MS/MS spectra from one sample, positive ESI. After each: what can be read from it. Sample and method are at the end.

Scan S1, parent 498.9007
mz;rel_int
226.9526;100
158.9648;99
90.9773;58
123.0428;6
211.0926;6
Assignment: Reads as salt cluster ion (C7H3O10F6Na6+). Observed at 708 s.

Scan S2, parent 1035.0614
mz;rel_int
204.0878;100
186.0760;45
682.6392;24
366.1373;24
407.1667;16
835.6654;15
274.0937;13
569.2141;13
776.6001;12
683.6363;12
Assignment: Formula: undetermined. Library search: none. Observed at 506 s.

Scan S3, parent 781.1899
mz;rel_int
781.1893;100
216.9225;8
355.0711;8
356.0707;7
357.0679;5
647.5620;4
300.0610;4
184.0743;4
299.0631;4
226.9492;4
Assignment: Likely siloxane background ion. This scan alone may not settle the call. Observed at 625 s.

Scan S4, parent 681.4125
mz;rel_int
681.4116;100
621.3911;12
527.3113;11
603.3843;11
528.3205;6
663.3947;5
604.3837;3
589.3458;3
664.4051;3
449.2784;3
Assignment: [M+Na]+ of C42H58O6, probably Fucoxanthin, CC(=O)OC1CC(C)(C)C(=C=CC(C)=CC=CC(C)=CC=CC=C(C)C=CC=C(C)C(=O)CC23OC2(C)CC(O)CC3(C)C)C(C)(O)C1. Observed at 518 s.
Ranked candidates for C42H58O6 [M+Na]+: Fucoxanthin, CC(=O)OC1CC(C)(C)C(=C=CC(C)=CC=CC(C)=CC=CC=C(C)C=CC=C(C)C(=O)CC23OC2(C)CC(O)CC3(C)C)C(C)(O)C1, p=0.81; CC(=O)OC1CC(C)(C)C2(C=CC(C)=CC=CC(C)=CC=CC=C(C)C=CC=C(C)C(=O)CC34OC3(C)CC(O)CC4(C)C)OC2(C)C1, p=0.03; something else, p=0.16
Peaks: 681.4116: precursor; 621.3911: C40H54NaO4+; 528.3205: C33H45NaO4+•; 527.3113: C33H44NaO4+

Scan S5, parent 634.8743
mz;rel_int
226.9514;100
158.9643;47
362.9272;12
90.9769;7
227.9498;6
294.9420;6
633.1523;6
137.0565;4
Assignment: Likely inorganic or metal-containing ion. Observed at 715 s.

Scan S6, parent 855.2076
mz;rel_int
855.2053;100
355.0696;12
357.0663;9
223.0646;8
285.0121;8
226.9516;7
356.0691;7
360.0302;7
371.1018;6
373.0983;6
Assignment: Likely siloxane background ion. Observed at 657 s.

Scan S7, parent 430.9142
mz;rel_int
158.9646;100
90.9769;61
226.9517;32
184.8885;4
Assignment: Reads as salt cluster ion (C6H6O12Na7+). Observed at 739 s.

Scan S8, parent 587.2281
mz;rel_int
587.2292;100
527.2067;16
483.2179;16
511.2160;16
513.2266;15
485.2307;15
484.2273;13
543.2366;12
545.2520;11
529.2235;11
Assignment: Losses from the precursor: CO2 to 543.2366, C2H4O2 to 527.2067, C2H2O3 to 513.2266. Formula: undetermined. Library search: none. Observed at 533 s.

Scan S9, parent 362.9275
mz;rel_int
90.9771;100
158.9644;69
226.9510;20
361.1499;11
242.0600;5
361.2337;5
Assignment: Likely inorganic or metal-containing ion. Observed at 727 s.

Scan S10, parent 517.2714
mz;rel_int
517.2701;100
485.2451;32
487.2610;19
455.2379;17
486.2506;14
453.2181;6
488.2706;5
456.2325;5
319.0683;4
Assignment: Losses from the precursor: CH2O to 487.2610, CH4O to 485.2451. Formula: undetermined. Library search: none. Observed at 458 s.

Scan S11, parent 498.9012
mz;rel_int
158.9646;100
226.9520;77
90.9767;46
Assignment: Reads as salt cluster ion (C7H3O10F6Na6+). Observed at 737 s.

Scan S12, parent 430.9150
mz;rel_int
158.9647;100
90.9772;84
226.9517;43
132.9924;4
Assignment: Reads as salt cluster ion (C6H6O12Na7+). Observed at 709 s.

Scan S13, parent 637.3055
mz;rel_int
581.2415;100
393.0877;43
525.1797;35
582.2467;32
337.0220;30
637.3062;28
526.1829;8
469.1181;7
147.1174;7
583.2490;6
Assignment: Tentative composition C33H51O8P2+. Observed at 516 s.
Ranked candidates for C33H50O8P2 [M+H]+: CC(C)(C)c1ccc(OP2(=O)OCC3(CO2)COP(=O)(Oc2ccc(C(C)(C)C)cc2C(C)(C)C)OC3)c(C(C)(C)C)c1, p=0.47; something else, p=0.53
Peaks: 637.3062: precursor; 581.2415: C29H43O8P2+; 525.1797: C25H35O8P2+; 469.1181: C21H27O8P2+; 393.0877: C15H23O8P2+; 147.1174: C11H15+

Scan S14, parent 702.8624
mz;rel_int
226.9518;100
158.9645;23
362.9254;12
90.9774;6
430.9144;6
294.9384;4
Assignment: Reads as salt cluster ion (C7H14O21P2Na9+). This scan alone may not settle the call. Observed at 743 s.

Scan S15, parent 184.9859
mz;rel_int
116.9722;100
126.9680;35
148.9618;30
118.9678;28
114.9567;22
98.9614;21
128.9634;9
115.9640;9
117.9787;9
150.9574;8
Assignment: Likely inorganic or metal-containing ion. Observed at 746 s.

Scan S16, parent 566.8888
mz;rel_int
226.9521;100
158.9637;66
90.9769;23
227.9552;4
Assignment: Likely inorganic or metal-containing ion. Observed at 738 s.

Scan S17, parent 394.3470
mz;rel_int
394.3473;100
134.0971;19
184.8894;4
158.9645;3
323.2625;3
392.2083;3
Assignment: [M+H]+ of C28H43N; a weak lead is DODPA, CC(C)(C)CC(C)(C)c1ccc(Nc2ccc(C(C)(C)CC(C)(C)C)cc2)cc1 or something close to it. Observed at 614 s.
Ranked candidates for C28H43N [M+H]+: DODPA, CC(C)(C)CC(C)(C)c1ccc(Nc2ccc(C(C)(C)CC(C)(C)C)cc2)cc1, p=0.46; something else, p=0.54
Peaks: 394.3473: precursor; 323.2625: C23H33N+•; 134.0971: C9H12N+

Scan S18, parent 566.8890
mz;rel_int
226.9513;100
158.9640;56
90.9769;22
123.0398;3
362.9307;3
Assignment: Likely inorganic or metal-containing ion. Observed at 714 s.

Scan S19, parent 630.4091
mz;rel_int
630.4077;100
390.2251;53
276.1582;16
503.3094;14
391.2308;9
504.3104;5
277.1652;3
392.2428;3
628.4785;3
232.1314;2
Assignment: Ranked ion formulas (unconfirmed): C31H62NNaO8P+ 0.15. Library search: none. Observed at 481 s.

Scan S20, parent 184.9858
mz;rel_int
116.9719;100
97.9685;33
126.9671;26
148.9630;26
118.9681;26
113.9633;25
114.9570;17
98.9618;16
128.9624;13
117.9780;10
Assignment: Likely inorganic or metal-containing ion. Observed at 747 s.

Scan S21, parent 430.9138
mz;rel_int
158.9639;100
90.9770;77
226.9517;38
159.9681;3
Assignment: Reads as salt cluster ion (C6H6O12Na7+). Observed at 742 s.

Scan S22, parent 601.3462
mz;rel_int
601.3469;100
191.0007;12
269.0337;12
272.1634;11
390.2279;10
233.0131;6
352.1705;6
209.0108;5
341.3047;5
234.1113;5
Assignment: Formula: undetermined. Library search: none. Observed at 478 s.

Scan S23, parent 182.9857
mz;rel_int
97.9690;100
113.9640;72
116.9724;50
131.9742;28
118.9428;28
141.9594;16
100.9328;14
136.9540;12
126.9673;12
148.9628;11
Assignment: Likely inorganic or metal-containing ion. Observed at 755 s.

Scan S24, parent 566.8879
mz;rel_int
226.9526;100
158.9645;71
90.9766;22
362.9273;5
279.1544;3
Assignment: Likely inorganic or metal-containing ion. Observed at 716 s.

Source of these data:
Source: Kyphosus
Instrument: maXis
Run details: method: polar C18, ESI positive, DDA, maXis HD; gut section: stomach; material: gut digesta; extract: 50% MeOH/H2O
Data set: Fishgut Samples from Kona June 2019
Tags: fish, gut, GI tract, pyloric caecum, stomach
